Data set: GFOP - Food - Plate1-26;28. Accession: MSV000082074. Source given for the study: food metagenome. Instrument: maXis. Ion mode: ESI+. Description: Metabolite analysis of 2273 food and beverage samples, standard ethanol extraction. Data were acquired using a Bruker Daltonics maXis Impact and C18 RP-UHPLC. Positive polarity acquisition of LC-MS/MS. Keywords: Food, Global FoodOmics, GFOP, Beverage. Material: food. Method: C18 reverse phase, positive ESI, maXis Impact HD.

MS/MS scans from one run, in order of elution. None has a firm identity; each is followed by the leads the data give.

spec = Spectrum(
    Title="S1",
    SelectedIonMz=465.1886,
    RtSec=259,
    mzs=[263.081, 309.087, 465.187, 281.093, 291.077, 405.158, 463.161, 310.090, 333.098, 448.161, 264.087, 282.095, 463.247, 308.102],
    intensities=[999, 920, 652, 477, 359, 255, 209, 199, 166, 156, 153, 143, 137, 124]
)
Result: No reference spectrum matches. No formula scored well. Losses from the precursor: NH3 to 448.161.

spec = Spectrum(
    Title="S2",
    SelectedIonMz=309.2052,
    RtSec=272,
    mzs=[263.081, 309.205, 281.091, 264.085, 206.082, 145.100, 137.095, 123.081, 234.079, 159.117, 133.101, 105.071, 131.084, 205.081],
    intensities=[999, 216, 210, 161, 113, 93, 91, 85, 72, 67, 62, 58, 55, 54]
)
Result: Tentative composition C18H29O4+. This spectrum alone may not be enough to confirm it. Some main peaks are unassigned, so the spectrum may be mixed.

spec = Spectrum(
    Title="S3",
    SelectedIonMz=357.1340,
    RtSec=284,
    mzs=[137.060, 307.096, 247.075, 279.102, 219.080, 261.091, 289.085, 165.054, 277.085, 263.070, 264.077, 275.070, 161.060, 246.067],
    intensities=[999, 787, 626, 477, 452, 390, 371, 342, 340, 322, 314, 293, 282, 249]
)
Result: Likely formula C20H20O6 ([M+H]+, ion C20H21O6+). Confidence 0.79.
Fragment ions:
  307.096 = C19H15O4+ (loss of CH6O2)
  289.085 = C19H13O3+ (loss of CH8O3)
  279.102 = C18H15O3+ (loss of C2H6O3)
  277.085 = C18H13O3+ (loss of C2H8O3)
  275.070 = C18H11O3+ (loss of C2H10O3)
  263.070 = C17H11O3+ (loss of C3H10O3)
  261.091 = C18H13O2+ (loss of C2H8O4)
  247.075 = C17H11O2+
  219.080 = C16H11O+
  165.054 = C9H9O3+
  161.060 = C10H9O2+
  137.060 = C8H9O2+
Chance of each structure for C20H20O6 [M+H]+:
  Balanophonin, COc1cc(C2Oc3c(OC)cc(C=CC=O)cc3C2CO)ccc1O 43%
  COc1cc2c(cc1O)-c1c(OC)cc(C=CC=O)cc1C(CO)C2O 4%
  something else 53%

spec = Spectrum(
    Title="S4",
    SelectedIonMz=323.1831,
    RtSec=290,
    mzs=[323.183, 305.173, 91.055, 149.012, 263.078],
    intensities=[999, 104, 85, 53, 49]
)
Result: Tentative composition C16H28NaO5+. Confidence 0.50.
Fragment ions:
  323.183 = C16H28NaO5+ precursor
  305.173 = C16H26NaO4+ (loss of H2O)
  91.055 = C7H7+

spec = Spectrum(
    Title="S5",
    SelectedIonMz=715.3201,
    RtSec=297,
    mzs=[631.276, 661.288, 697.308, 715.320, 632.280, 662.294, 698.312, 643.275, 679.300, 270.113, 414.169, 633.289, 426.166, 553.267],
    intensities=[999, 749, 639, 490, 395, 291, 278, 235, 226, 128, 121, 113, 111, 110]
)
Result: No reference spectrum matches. Formula candidates: C38H46F3N2O8+ (score 0.89, explains 100%). The first would be C38H45F3N2O8 as [M+H]+. Assuming C38H46F3N2O8+: main product ions: 697.308 C38H44F3N2O7+, 679.300 C38H42F3N2O6+, 661.288 C38H40F3N2O5+, 643.275 C38H38F3N2O4+. Losses from the precursor: H2O to 697.308, 2 H2O to 679.300, 3 H2O to 661.288, C6H10O5 to 553.267.

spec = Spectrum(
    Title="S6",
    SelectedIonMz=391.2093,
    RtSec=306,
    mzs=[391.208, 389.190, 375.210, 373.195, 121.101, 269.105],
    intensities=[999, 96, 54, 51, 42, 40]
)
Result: Tentative composition C20H32NaO6+.

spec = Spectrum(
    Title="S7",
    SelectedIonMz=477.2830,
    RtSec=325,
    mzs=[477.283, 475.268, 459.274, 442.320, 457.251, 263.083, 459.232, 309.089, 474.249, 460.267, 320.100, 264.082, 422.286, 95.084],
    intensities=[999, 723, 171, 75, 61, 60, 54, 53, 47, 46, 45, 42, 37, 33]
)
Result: Tentative composition C25H42NaO7+. A better scan would help confirm this.

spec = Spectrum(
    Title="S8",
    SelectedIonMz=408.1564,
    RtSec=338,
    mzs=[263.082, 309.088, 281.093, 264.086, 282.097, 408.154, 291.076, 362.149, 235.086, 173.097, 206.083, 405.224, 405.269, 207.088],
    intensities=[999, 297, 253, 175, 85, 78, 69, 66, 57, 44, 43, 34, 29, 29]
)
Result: Likely formula C22H21N3O5 ([M+H]+, ion C22H22N3O5+). A better scan would help confirm this. Confidence 0.89.
Fragment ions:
  408.154 = C22H22N3O5+ precursor
  362.149 = C21H20N3O3+ (loss of CH2O2)
  309.088 = C17H13N2O4+ (loss of C5H9NO)
  291.076 = C17H11N2O3+
  263.082 = C16H11N2O2+
  235.086 = C15H11N2O+
  206.083 = C11H12NO3+
  173.097 = C12H13O+
Chance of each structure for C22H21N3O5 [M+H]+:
  CC(C)C(NC(=O)c1cc2c([nH]c3ccccc32)c(-c2ccc(CO)o2)n1)C(=O)O (in silico) 21%
  something else 79%

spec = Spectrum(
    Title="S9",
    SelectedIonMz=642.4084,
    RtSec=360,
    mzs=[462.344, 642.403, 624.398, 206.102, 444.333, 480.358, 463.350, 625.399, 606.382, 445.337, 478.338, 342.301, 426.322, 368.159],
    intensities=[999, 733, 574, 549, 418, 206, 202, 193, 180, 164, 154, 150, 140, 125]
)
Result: Likely formula C30H59NO13 ([M+H]+, ion C30H60NO13+). Confidence 0.70.
Fragment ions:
  642.403 = C30H60NO13+ precursor
  624.398 = C30H58NO12+ (loss of H2O)
  606.382 = C30H56NO11+ (loss of 2 H2O)
  480.358 = C24H50NO8+
  478.338 = C24H48NO8+
  462.344 = C24H48NO7+
  444.333 = C24H46NO6+
  368.159 = C14H26NO10+
  342.301 = C20H40NO3+
  206.102 = C8H16NO5+
Chance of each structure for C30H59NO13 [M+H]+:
  CCCCCCCCCCCCCCC(O)C(O)C(N)C(O)C1OC(CO)C(OC2OC(CO)C(O)C(O)C2O)C(O)C1O 14%
  CCCCCCCCCCCCCCCC(O)C(N)C(O)C1(CO)OC(OC2C(CO)OC(O)C(O)C2O)C(O)C(O)C1O 8%
  CCCCCCCCCCCCCCC(O)C(O)C(CO)NCC1(O)OCC(O)C(OC2OC(CO)C(O)C(O)C2O)C1O 6%
  something else 72%

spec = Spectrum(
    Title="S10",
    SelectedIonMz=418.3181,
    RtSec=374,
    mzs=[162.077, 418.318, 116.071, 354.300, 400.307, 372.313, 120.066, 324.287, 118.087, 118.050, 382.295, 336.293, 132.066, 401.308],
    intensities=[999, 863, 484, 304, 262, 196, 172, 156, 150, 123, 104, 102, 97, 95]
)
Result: Tentative composition C22H44NO6+. Confidence 0.59.
Fragment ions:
  418.318 = C22H44NO6+ precursor
  400.307 = C22H42NO5+ (loss of H2O)
  382.295 = C22H40NO4+ (loss of 2 H2O)
  372.313 = C21H42NO4+ (loss of CH2O2)
  354.300 = C21H40NO3+ (loss of CH2O2 + H2O)
  336.293 = C21H38NO2+ (loss of CH6O4)
  324.287 = C20H38NO2+ (loss of C2H6O4)
  162.077 = C6H12NO4+
  132.066 = C5H10NO3+
  120.066 = C4H10NO3+
  118.087 = C5H12NO2+
  118.050 = C4H8NO3+
  116.071 = C5H10NO2+

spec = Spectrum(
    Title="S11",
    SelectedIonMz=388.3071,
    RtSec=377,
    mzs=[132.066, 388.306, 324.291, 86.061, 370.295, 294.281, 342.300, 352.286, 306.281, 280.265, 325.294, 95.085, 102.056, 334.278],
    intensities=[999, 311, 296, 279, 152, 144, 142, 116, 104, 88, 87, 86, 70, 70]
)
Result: Likely formula C21H41NO5 ([M+H]+, ion C21H42NO5+). A better scan would help confirm this. Confidence 0.79.
Fragment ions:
  388.306 = C21H42NO5+ precursor
  370.295 = C21H40NO4+ (loss of H2O)
  352.286 = C21H38NO3+ (loss of 2 H2O)
  342.300 = C20H40NO3+ (loss of CH2O2)
  334.278 = C21H36NO2+ (loss of 3 H2O)
  324.291 = C20H38NO2+ (loss of CH2O2 + H2O)
  306.281 = C20H36NO+ (loss of CH6O4)
  294.281 = C19H36NO+ (loss of C2H6O4)
  280.265 = C18H34NO+
  132.066 = C5H10NO3+
  102.056 = C4H8NO2+
  95.085 = C7H11+
  86.061 = C4H8NO+

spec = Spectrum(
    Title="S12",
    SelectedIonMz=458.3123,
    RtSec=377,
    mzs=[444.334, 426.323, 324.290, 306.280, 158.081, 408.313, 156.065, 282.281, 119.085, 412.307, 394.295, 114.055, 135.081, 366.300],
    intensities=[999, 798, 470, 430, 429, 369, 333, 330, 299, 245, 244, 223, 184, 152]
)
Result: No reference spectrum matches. No formula scored well. Losses from the precursor: CH2O2 to 412.307, CH2O2 + H2O to 394.295, C6H8O6 to 282.281.

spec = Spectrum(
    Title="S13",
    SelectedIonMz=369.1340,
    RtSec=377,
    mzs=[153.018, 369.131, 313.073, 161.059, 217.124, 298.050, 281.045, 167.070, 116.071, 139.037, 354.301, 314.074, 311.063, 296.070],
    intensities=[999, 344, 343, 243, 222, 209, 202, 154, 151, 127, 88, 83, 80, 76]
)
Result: Tentative composition C21H21O6+. Confidence 0.55.
Fragment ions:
  369.131 = C21H21O6+ precursor
  313.073 = C17H13O6+ (loss of C4H8)
  281.045 = C16H9O5+ (loss of C5H12O)
  217.124 = C14H17O2+
  167.070 = C9H11O3+
  161.059 = C10H9O2+
  153.018 = C7H5O4+

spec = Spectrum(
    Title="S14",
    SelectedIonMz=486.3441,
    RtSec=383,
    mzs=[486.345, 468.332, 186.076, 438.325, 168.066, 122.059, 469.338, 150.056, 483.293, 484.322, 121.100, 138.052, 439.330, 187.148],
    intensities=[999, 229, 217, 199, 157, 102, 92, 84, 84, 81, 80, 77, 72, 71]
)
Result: Tentative composition C26H48NO7+. Confidence 0.55.
Fragment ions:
  486.345 = C26H48NO7+ precursor
  468.332 = C26H46NO6+ (loss of H2O)
  438.325 = C25H44NO5+ (loss of CH4O2)
  187.148 = C14H19+
  186.076 = C8H12NO4+
  168.066 = C8H10NO3+
  150.056 = C8H8NO2+
  122.059 = C7H8NO+
  121.100 = C9H13+

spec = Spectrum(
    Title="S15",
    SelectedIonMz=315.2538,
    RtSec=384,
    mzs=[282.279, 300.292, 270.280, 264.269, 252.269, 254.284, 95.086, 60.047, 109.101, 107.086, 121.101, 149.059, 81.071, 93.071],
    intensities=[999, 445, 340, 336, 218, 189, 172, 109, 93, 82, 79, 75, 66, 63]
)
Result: Ion formula C18H35O4+; adduct and structure open. A better scan would help confirm this. Some main peaks are unassigned, so the spectrum may be mixed.

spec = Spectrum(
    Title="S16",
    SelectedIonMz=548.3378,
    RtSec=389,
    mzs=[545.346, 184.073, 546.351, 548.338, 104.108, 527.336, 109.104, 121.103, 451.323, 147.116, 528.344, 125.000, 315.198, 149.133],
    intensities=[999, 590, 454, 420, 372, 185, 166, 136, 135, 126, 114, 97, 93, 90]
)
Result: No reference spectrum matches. No formula scored well. Low-mass fragments fit 149.133 C11H17+, 121.103 C9H13+, 104.108 C5H14NO+. Often a marker: 104.108 (choline); isomers are possible.

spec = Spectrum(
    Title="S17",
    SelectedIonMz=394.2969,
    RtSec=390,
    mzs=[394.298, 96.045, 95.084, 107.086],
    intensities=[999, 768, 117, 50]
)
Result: Tentative composition C23H40NO4+. Confidence 0.75.
Fragment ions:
  394.298 = C23H40NO4+ precursor
  107.086 = C8H11+
  96.045 = C5H6NO+
  95.084 = C7H11+

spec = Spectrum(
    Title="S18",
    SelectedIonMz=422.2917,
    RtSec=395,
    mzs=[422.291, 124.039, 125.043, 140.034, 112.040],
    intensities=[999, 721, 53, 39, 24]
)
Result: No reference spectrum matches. Formula candidates: C24H40NO5+ (score 0.57, explains 100%); C21H44NO5S+ (score 0.16, explains 100%). Assuming C24H40NO5+: main product ions: 140.034 C6H6NO3+, 124.039 C6H6NO2+.

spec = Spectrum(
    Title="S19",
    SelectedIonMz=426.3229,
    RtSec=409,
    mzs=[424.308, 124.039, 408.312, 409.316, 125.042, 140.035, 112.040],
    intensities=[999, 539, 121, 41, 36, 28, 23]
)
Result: Tentative composition C24H44NO5+.

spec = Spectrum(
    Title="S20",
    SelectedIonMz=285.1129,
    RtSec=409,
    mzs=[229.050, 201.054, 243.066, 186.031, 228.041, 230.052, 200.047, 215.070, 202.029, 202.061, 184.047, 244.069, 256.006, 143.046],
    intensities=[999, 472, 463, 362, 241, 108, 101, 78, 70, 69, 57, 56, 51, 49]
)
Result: Tentatively 4-methoxy-6-(2-methylbut-3-en-2-yl)furo[3,2-g]chromen-7-one, C=CC(C)(C)c1cc2c(OC)c3ccoc3cc2oc1=O (C17H16O4, [M+H]+). Class: Coumarins and derivatives. Confidence 0.57.
Fragment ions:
  243.066 = C14H11O4+ (loss of C3H6)
  229.050 = C13H9O4+ (loss of C4H8)
  215.070 = C13H11O3+ (loss of C4H6O)
  201.054 = C12H9O3+ (loss of C5H8O)
Chance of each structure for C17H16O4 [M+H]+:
  4-methoxy-6-(2-methylbut-3-en-2-yl)furo[3,2-g]chromen-7-one, C=CC(C)(C)c1cc2c(OC)c3ccoc3cc2oc1=O 57%
  something else 43%

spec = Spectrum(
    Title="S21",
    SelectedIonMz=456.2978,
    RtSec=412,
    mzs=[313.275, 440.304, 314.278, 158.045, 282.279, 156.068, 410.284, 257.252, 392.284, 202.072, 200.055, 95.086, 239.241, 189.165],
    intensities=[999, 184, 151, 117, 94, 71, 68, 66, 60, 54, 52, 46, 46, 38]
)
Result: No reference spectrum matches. No formula scored well.

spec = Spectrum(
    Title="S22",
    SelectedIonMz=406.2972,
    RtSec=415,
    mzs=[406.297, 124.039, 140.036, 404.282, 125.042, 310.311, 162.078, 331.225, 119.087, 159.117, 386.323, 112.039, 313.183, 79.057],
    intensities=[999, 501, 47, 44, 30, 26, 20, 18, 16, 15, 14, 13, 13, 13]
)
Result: Tentative composition C24H40NO4+. Confidence 0.51.
Fragment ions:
  406.297 = C24H40NO4+ precursor
  140.036 = C6H6NO3+
  124.039 = C6H6NO2+

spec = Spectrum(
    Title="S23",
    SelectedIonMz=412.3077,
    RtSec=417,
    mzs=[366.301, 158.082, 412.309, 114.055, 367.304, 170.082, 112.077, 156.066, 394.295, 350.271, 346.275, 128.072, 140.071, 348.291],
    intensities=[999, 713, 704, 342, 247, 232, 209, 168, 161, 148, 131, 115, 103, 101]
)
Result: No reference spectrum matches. No formula scored well. Losses from the precursor: H2O to 394.295, CH2O2 to 366.301, CH2O2 + H2O to 348.291. Low-mass fragments fit 128.072 C6H10NO2+.

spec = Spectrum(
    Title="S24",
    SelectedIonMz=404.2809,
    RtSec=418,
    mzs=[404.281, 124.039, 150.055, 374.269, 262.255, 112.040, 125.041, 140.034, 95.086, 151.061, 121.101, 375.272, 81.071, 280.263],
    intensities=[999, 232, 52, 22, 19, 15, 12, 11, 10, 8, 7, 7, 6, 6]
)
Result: Tentative composition C24H38NO4+. Confidence 0.51.
Fragment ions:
  404.281 = C24H38NO4+ precursor
  374.269 = C23H36NO3+ (loss of CH2O)
  262.255 = C18H32N+
  150.055 = C8H8NO2+
  140.034 = C6H6NO3+
  124.039 = C6H6NO2+
  112.040 = C5H6NO2+
  95.086 = C7H11+

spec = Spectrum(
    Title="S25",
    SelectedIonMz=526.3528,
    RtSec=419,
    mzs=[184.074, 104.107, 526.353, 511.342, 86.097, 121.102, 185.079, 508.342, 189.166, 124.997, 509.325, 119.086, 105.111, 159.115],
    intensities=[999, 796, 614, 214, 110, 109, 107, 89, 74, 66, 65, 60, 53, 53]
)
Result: Tentative composition C25H53NO8P+. Class: Glycerophospholipids. Confidence 0.53.
Fragment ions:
  526.353 = C25H53NO8P+ precursor
  509.325 = C25H50O8P+ (loss of NH3)
  508.342 = C25H51NO7P+ (loss of H2O)
  189.166 = C14H21+
  121.102 = C9H13+
  119.086 = C9H11+
  104.107 = C5H14NO+
  86.097 = C5H12N+

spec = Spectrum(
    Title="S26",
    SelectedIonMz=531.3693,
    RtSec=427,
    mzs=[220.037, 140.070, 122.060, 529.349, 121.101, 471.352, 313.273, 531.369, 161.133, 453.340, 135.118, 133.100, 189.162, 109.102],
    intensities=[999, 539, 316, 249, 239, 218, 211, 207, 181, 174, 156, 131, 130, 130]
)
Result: Tentative composition C32H51O6+. Confidence 0.53.
Fragment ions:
  531.369 = C32H51O6+ precursor
  471.352 = C30H47O4+ (loss of C2H4O2)
  453.340 = C30H45O3+ (loss of C2H6O3)
  313.273 = C19H37O3+
  189.162 = C14H21+
  161.133 = C12H17+
  135.118 = C10H15+
  133.100 = C10H13+
  121.101 = C9H13+
  109.102 = C8H13+

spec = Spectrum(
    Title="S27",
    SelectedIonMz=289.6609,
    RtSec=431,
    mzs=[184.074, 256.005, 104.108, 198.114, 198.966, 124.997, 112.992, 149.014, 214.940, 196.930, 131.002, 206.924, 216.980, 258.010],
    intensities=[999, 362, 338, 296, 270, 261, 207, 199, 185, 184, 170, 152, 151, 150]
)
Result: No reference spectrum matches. No formula scored well.

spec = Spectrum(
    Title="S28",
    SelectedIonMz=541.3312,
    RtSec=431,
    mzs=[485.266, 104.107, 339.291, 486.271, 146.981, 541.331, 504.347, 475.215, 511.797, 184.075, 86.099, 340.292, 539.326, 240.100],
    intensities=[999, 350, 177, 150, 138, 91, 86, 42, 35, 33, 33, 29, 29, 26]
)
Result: Tentative composition C29H50O7P+. Another ion of the same compound would help confirm this. Confidence 0.70.
Fragment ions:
  485.266 = C25H42O7P+ (loss of C4H8)
  339.291 = C21H39O3+

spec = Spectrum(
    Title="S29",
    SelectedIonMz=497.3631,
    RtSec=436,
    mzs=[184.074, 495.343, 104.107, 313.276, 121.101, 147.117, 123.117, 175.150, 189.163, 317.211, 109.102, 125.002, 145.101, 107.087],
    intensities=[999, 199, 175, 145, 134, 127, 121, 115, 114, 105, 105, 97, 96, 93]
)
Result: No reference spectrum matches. No formula scored well. Low-mass fragments fit 109.102 C8H13+, 107.087 C8H11+, 104.107 C5H14NO+. Often a marker: 104.107 (choline); isomers are possible.
